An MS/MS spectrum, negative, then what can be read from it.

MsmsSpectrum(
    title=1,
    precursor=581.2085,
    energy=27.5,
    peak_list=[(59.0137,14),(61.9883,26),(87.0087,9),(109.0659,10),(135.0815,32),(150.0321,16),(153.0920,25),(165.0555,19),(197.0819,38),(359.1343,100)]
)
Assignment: Ion formula probably C24H37O16-. Estimated probability 0.83.
Fragment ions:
197.0819 = C10H13O4-
165.0555 = C9H9O3-
153.0920 = C9H13O2-
150.0321 = C8H6O3-•
135.0815 = C9H11O-
109.0659 = C7H9O-
87.0087 = C3H3O3-
59.0137 = C2H3O2-

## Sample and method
Species named by the depositors: Forsythia viridissima
Mass spectrometer: Q Exactive
Data set: Reference metabolome of Forsythia viridissima, several tissues, redundant spectra removed
